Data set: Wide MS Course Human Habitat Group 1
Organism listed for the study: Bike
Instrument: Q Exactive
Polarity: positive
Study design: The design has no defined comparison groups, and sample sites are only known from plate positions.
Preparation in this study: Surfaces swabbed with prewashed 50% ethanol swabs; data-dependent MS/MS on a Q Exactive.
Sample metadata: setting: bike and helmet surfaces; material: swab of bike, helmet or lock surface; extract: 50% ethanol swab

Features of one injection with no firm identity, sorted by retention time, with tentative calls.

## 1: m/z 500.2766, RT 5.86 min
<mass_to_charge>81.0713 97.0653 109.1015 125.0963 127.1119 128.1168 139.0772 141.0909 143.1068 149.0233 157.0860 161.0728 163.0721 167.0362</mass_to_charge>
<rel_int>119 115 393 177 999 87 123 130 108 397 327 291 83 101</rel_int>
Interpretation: By mass alone: 157.0860 C8H13O3+, 143.1068 C8H15O2+, 141.0909 C8H13O2+, 127.1119 C8H15O+, 109.1015 C8H13+, 97.0653 C6H9O+. Formula: undetermined. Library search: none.

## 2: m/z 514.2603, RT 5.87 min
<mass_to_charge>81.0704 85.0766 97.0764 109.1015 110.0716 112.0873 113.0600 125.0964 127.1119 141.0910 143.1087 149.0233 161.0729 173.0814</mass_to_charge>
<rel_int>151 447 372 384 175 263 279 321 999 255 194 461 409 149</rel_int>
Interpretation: By mass alone: 141.0910 C8H13O2+, 127.1119 C8H15O+, 113.0600 C6H9O2+, 109.1015 C8H13+, 97.0764 C5H9N2+, 85.0766 C4H9N2+, 81.0704 C6H9+. Formula: undetermined. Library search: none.

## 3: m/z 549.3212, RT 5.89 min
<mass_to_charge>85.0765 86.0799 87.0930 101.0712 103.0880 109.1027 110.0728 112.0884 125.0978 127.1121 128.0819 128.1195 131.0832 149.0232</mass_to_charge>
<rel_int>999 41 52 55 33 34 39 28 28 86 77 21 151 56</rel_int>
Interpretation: By mass alone: 128.0819 C5H10N3O+, 127.1121 C8H15O+, 101.0712 C4H9N2O+, 85.0765 C4H9N2+. Formula: undetermined. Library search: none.

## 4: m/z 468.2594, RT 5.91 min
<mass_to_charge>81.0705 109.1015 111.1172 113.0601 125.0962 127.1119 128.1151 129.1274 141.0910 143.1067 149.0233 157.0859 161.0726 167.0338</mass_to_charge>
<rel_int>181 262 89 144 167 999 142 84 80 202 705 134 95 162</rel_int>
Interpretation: C24H38NO8+; most likely C24H34O8 as [M+NH4]+. No structure assigned. (p = 0.79).
Assigned peaks: 81.0705: C6H9+ | 109.1015: C8H13+ | 111.1172: C8H15+ | 113.0601: C6H9O2+ | 127.1119: C8H15O+ | 129.1274: C8H17O+ | 141.0910: C8H13O2+ | 143.1067: C8H15O2+ | 157.0859: C8H13O3+ | 167.0338: C8H7O4+

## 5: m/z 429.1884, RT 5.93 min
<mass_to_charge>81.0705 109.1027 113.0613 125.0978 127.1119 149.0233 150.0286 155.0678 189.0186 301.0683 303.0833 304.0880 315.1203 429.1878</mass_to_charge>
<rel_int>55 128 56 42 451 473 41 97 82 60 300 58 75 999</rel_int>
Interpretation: By mass alone: 127.1119 C8H15O+, 81.0705 C6H9+. Formula: undetermined. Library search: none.

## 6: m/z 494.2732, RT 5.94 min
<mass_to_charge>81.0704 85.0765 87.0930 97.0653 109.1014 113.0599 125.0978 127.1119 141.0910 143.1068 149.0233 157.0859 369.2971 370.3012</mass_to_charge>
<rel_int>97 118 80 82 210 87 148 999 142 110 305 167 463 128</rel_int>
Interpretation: By mass alone: 157.0859 C8H13O3+, 143.1068 C8H15O2+, 141.0910 C8H13O2+, 127.1119 C8H15O+, 113.0599 C6H9O2+, 109.1014 C8H13+, 97.0653 C6H9O+, 85.0765 C4H9N2+, 81.0704 C6H9+. Formula: undetermined. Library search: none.

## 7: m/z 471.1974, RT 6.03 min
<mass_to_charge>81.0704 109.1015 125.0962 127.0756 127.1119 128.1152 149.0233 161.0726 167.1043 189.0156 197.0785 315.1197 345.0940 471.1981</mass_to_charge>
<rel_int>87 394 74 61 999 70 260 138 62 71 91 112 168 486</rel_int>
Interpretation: By mass alone: 127.1119 C8H15O+, 127.0756 C7H11O2+, 109.1015 C8H13+, 81.0704 C6H9+. Ranked ion formulas (unconfirmed): C24H32NaO8+, score 0.09. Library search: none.

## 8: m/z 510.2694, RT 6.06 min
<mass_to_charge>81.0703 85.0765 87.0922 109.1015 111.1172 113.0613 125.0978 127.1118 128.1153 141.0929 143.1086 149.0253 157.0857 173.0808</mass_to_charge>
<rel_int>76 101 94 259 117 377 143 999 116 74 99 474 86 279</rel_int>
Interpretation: By mass alone: 127.1118 C8H15O+, 111.1172 C8H15+, 109.1015 C8H13+, 87.0922 C4H11N2+, 85.0765 C4H9N2+, 81.0703 C6H9+. Formula: undetermined. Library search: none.

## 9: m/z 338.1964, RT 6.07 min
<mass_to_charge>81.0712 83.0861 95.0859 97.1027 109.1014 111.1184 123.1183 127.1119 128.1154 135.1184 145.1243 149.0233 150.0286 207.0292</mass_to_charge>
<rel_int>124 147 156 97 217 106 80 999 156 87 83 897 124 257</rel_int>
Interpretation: Ranked ion formulas (unconfirmed): C18H28NO5+, score 0.62. Under C18H28NO5+: peaks explained: 127.1119 C8H15O+, 109.1014 C8H13+, 95.0859 C7H11+, 83.0861 C6H11+. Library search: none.

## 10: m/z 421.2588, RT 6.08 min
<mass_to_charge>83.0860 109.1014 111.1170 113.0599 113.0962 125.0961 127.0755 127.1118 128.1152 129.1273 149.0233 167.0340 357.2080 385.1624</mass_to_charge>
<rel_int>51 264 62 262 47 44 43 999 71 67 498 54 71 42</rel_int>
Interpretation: C24H37O6+; most likely C24H36O6 as [M+H]+. No structure assigned. (p = 0.76).
Assigned peaks: 83.0860: C6H11+ | 109.1014: C8H13+ | 111.1170: C8H15+ | 113.0599: C6H9O2+ | 113.0962: C7H13O+ | 127.0755: C7H11O2+ | 127.1118: C8H15O+ | 129.1273: C8H17O+ | 167.0340: C8H7O4+

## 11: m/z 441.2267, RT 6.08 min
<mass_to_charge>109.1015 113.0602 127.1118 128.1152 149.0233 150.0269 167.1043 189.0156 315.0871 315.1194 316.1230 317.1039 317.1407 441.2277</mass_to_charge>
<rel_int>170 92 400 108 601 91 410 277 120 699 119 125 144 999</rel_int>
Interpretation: By mass alone: 127.1118 C8H15O+, 113.0602 C6H9O2+, 109.1015 C8H13+. Formula: undetermined. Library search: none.

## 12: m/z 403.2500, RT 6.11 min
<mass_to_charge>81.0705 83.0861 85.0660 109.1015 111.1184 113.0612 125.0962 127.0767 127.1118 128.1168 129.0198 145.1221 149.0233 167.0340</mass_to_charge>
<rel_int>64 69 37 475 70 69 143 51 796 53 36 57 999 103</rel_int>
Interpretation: By mass alone: 127.1118 C8H15O+, 109.1015 C8H13+, 83.0861 C6H11+, 81.0705 C6H9+. Formula: undetermined. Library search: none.

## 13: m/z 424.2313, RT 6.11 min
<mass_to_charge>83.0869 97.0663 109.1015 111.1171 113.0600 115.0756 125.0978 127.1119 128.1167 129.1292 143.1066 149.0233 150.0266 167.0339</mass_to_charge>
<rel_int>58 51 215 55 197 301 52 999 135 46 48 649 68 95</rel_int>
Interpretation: Ion formula probably C22H34NO7+. (p = 0.65).
Assigned peaks: 109.1015: C8H13+ | 111.1171: C8H15+ | 113.0600: C6H9O2+ | 115.0756: C6H11O2+ | 127.1119: C8H15O+ | 143.1066: C8H15O2+ | 167.0339: C8H7O4+

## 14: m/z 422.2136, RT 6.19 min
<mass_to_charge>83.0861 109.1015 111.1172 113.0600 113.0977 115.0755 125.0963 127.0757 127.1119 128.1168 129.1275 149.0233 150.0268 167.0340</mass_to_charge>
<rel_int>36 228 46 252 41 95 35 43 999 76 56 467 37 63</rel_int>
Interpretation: By mass alone: 129.1275 C8H17O+, 127.1119 C8H15O+, 115.0755 C6H11O2+, 113.0600 C6H9O2+, 109.1015 C8H13+. Formula: undetermined. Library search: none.

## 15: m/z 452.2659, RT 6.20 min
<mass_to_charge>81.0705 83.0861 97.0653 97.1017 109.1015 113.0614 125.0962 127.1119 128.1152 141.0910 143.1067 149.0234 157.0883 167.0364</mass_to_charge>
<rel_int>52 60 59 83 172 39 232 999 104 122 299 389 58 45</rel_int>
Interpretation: By mass alone: 143.1067 C8H15O2+, 141.0910 C8H13O2+, 127.1119 C8H15O+, 109.1015 C8H13+, 97.1017 C7H13+, 97.0653 C6H9O+, 83.0861 C6H11+, 81.0705 C6H9+. Ranked ion formulas (unconfirmed): C24H38NO7+, score 0.11. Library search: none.
